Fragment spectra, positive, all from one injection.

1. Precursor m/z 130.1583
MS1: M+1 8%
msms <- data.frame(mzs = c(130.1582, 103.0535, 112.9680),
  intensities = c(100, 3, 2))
The ion is C8H20N+. A better scan would help confirm this. Eluted at 5.2 min. CE 8.

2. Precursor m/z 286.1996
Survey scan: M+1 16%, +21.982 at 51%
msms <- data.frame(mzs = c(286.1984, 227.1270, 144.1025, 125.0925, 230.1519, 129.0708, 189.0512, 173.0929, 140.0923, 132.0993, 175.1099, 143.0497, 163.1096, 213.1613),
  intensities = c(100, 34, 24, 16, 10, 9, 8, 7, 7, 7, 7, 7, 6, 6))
Precursor loses C3H9N to 227.1270. Ion formula probably C15H28NO4+. Eluted at 5.5 min. CE 20.

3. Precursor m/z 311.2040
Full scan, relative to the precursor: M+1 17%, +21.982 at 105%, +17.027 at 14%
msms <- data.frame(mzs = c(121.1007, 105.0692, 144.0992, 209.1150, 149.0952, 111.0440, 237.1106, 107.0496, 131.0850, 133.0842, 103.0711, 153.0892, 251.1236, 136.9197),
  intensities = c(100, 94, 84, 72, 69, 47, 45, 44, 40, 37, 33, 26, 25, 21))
Ion formula probably C14H31O7+. This spectrum alone may not be enough to confirm it. Eluted at 5.4 min. CE 22.

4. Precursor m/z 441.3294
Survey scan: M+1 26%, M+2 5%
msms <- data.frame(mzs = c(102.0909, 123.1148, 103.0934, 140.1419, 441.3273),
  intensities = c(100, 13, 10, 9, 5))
Likely formula C24H44N2O5 ([M+H]+, ion C24H45N2O5+). Class: Piperidines. Confidence 0.88. Eluted at 5.3 min. CE 33.
Structure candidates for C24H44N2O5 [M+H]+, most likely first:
0.16 CC1(C)CC(OC(=O)CCC(=O)OC2CC(C)(C)N(CCO)C(C)(C)C2)CC(C)(C)N1 (in silico)
0.84 none of these

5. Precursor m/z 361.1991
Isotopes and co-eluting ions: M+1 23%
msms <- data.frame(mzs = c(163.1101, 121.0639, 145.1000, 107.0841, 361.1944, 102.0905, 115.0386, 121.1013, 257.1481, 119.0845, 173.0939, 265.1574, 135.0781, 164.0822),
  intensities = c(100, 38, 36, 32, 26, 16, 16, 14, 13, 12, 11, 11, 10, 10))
Likely formula C21H28O5 ([M+H]+, ion C21H29O5+). Confidence 0.85. Eluted at 5.0 min. CE 26.
Structure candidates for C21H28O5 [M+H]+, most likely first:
0.39 Cortisone, CC12CCC(=O)C=C1CCC1C2C(=O)CC2(C)C1CCC2(O)C(=O)CO
0.03 COC1=CCC2CC3OC(=O)CC4C(C)=C(OC)CC(C2(C)C1=O)C34C (in silico)
0.58 none of these

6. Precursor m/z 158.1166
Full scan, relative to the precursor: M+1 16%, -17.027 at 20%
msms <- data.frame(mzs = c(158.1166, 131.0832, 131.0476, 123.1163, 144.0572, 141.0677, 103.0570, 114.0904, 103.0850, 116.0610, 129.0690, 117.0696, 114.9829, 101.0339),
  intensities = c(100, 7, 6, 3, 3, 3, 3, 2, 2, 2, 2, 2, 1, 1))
Ion formula probably C8H16NO2+. Eluted at 5.2 min. CE 10.

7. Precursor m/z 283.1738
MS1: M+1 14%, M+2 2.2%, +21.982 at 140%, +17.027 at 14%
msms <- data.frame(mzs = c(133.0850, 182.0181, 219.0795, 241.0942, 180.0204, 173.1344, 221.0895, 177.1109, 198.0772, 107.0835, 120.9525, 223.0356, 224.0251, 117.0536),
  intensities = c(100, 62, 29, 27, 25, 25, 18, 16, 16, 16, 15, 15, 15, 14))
Ion formula probably C12H27O7+. Some main peaks are unassigned, so the spectrum may be mixed. Eluted at 5.0 min. CE 20.

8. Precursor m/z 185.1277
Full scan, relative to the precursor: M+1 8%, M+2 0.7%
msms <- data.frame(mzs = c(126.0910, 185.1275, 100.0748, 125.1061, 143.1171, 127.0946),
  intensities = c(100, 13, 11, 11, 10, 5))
Precursor loses C2H2O to 143.1171, C2H4O2 to 125.1061. Likely N-[3-(2-oxopyrrolidin-1-yl)propyl]acetamide, CC(=O)NCCCN1CCCC1=O (C9H16N2O2, [M+H]+). Class: Pyrrolidines. Confidence 0.70. Eluted at 5.0 min. CE 12.
Structure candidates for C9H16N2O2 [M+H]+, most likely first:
0.70 N-[3-(2-oxopyrrolidin-1-yl)propyl]acetamide, CC(=O)NCCCN1CCCC1=O
0.30 none of these

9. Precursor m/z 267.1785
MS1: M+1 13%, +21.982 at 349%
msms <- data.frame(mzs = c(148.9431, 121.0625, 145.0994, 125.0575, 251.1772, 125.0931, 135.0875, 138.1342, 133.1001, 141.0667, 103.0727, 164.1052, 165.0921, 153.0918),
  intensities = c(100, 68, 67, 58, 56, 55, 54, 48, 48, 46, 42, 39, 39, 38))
By mass alone: 133.1001 C10H13+. No formula scored well. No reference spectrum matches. Eluted at 5.1 min. CE 19.

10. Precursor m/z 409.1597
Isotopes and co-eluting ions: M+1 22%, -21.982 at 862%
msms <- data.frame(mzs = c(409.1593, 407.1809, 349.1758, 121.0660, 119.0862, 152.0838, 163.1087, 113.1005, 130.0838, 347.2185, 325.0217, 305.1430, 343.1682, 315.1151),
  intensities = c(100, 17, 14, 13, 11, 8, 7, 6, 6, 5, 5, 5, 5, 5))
Ion formula probably C22H26NaO6+. Eluted at 5.3 min. CE 30.

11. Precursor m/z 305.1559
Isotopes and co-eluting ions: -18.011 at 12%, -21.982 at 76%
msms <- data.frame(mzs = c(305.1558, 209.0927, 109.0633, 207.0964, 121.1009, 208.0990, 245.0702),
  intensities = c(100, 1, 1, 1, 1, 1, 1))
Ion formula probably C12H26NaO7+. This ion alone may not settle the call. Eluted at 4.9 min. CE 22.

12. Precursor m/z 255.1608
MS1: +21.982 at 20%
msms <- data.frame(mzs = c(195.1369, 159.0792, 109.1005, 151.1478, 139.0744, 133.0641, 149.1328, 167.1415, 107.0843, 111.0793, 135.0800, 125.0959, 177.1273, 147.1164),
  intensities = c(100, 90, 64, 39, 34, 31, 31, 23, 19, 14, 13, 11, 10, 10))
By mass alone: 151.1478 C11H19+, 147.1164 C11H15+, 125.0959 C8H13O+, 109.1005 C8H13+, 107.0843 C8H11+. No formula scored well. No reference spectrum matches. Eluted at 5.1 min. CE 18.

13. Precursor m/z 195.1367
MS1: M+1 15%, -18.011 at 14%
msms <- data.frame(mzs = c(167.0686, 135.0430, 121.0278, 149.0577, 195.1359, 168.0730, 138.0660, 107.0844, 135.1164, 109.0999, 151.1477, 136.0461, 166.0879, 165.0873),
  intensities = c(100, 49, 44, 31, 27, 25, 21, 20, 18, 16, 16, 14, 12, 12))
Precursor loses CO2 to 151.1477, C2H4O2 to 135.1164. Ion formula probably C12H19O2+. Some main peaks are unassigned, so the spectrum may be mixed. Eluted at 5.2 min. CE 13.

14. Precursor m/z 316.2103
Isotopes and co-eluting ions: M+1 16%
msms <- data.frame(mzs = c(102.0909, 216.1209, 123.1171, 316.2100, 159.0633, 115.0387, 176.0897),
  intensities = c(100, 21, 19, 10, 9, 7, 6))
Tentatively COC(=O)CCC(=O)OCCN1C(C)(C)CC(O)CC1(C)C (C16H29NO5, [M+H]+). Class: Fatty Acyls. Confidence 0.60. Eluted at 5.3 min. CE 23.
Structure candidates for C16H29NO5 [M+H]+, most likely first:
0.60 COC(=O)CCC(=O)OCCN1C(C)(C)CC(O)CC1(C)C
0.07 C=C(CC(=O)OC)OOCCN1C(C)(C)CC(O)CC1(C)C
0.05 COC(=O)CCC(=O)OCCN1C(C)(C)CCC(O)C1(C)C
0.28 none of these

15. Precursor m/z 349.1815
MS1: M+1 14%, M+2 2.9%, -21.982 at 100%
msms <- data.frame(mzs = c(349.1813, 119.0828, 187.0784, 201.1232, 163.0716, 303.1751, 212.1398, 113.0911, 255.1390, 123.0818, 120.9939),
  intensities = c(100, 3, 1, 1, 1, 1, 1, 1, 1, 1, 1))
Precursor loses CH2O2 to 303.1751. Likely heptaethylene glycol, OCCOCCOCCOCCOCCOCCOCCO (C14H30O8, [M+Na]+). Class: Organooxygen compounds. This ion alone may not settle the call. Confidence 0.81. Eluted at 5.3 min. CE 25.

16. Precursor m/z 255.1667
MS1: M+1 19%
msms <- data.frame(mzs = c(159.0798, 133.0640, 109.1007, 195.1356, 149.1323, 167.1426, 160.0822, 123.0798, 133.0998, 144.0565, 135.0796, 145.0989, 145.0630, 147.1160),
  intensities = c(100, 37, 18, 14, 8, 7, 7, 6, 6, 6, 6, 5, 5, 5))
No formula scored well. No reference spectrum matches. Eluted at 5.3 min. CE 18.

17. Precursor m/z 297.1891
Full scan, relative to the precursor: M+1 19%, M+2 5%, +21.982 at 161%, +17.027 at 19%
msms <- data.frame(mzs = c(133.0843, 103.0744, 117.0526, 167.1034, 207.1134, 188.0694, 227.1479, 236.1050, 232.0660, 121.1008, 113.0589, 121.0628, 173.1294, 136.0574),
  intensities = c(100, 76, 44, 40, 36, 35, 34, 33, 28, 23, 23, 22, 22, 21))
Ion formula probably C13H29O7+. Some main peaks are unassigned, so the spectrum may be mixed. Eluted at 5.2 min. CE 21.

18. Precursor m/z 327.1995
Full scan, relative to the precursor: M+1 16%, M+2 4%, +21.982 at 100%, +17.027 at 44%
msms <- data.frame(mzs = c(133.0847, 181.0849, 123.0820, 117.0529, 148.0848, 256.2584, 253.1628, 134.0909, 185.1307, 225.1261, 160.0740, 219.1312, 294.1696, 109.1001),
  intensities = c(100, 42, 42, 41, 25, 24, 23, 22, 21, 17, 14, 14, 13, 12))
heptaethylene glycol, OCCOCCOCCOCCOCCOCCOCCO; C14H30O8, [M+H]+. No standard was run. Eluted at 5.3 min. CE 24.

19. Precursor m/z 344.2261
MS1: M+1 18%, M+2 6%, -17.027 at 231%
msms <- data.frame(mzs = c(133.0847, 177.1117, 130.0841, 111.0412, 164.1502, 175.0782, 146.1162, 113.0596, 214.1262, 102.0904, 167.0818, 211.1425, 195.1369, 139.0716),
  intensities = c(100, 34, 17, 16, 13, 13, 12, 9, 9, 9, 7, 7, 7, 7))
Tentatively heptaethylene glycol, OCCOCCOCCOCCOCCOCCOCCO (C14H30O8, [M+NH4]+). A better scan would help confirm this. Confidence 0.54. Eluted at 5.4 min. CE 25.
Structure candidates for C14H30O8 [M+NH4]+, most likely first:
0.54 heptaethylene glycol, OCCOCCOCCOCCOCCOCCOCCO
0.46 none of these

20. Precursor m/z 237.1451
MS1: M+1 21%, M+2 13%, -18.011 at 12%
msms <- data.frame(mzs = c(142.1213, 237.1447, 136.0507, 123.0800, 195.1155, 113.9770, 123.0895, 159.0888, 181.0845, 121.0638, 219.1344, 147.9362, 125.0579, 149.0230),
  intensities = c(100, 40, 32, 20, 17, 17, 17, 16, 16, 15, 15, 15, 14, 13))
Precursor loses H2O to 219.1344. No formula scored well. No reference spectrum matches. Eluted at 5.0 min. CE 17.

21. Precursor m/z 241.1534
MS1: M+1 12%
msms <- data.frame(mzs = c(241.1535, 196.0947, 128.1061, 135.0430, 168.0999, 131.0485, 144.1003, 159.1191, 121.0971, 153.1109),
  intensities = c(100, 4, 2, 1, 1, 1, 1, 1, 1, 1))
Precursor loses C2H7N to 196.0947. Ion formula probably C12H21N2O3+. Confidence 0.68. Eluted at 5.0 min. CE 17.

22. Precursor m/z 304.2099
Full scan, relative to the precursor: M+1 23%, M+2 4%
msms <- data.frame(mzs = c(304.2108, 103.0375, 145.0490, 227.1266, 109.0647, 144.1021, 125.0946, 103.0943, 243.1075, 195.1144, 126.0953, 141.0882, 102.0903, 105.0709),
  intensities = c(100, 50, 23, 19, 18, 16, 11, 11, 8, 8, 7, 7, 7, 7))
Ion formula probably C15H30NO5+. Confidence 0.83. Eluted at 5.3 min. CE 22.

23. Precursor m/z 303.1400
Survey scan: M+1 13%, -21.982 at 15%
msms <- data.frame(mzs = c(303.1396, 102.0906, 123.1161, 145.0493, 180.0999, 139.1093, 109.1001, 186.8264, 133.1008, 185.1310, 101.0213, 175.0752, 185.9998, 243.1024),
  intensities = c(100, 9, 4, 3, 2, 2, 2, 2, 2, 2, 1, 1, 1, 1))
By mass alone: 133.1008 C10H13+, 123.1161 C9H15+, 109.1001 C8H13+. No formula scored well. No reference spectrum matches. Eluted at 5.1 min. CE 22.

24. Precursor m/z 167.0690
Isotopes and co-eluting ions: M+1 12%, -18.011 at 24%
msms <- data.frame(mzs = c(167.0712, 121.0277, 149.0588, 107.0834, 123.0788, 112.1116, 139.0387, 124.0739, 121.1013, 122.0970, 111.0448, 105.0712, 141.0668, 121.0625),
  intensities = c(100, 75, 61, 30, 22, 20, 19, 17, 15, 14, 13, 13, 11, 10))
Precursor loses H2O to 149.0588, C2H4 to 139.0387, CO2 to 123.0788, C2H6O to 121.0277. By mass alone: 139.0387 C7H7O3+. No formula scored well. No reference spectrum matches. Eluted at 5.4 min. CE 10.9.

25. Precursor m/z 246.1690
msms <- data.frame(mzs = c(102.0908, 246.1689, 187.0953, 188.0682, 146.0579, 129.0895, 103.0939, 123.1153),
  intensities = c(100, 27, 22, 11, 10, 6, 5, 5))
The ion is C12H24NO4+. A better scan would help confirm this. Confidence 0.94. The spectrum may be mixed. Eluted at 5.0 min. CE 17.

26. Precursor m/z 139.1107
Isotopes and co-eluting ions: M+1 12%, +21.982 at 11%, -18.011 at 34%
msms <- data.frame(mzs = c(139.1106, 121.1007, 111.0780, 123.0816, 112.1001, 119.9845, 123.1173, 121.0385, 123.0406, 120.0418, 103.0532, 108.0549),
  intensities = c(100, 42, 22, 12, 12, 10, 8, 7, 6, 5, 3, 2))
Precursor loses H2O to 121.1007. The ion is C9H15O+. Eluted at 5.2 min. CE 9.

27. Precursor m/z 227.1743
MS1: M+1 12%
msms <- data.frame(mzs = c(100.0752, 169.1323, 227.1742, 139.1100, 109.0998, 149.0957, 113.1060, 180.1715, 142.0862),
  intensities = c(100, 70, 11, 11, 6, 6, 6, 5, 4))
Ion formula probably C12H23N2O2+. Confidence 0.67. Eluted at 5.1 min. CE 16.

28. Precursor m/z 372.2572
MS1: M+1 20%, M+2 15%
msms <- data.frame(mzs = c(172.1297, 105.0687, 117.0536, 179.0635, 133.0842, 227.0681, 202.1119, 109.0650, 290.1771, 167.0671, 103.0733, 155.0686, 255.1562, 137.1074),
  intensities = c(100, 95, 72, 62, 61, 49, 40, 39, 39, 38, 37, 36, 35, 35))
By mass alone: 117.0536 C5H9O3+, 105.0687 C8H9+. No formula scored well. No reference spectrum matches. Eluted at 5.4 min. CE 27.

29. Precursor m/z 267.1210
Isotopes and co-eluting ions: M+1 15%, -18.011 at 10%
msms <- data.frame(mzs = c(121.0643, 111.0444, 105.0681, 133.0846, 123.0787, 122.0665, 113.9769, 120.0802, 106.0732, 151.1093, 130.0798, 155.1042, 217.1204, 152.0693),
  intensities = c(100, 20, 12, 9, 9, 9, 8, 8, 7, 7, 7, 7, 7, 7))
Precursor loses C6H10O4 to 121.0643, C6H10O5 to 105.0681. Likely formula C14H18O5 ([M+H]+, ion C14H19O5+). A better scan would help confirm this. Confidence 0.78. Eluted at 5.4 min. CE 19.
Structure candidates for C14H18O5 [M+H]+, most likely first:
0.10 O=C(O)CCCCC(=O)OCCc1ccc(O)cc1 (in silico)
0.05 Trichodenol B, CC(O)C(=O)CCC(=O)OCCc1ccc(O)cc1
0.04 CC=CC=CC=CC(=O)OC1COC2C(O)COC12
0.81 none of these

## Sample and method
Species: Homo sapiens
Instrument: Agilent 6550 QTOF
Method: RPLC positive mode
Material: follicular fluid
Sample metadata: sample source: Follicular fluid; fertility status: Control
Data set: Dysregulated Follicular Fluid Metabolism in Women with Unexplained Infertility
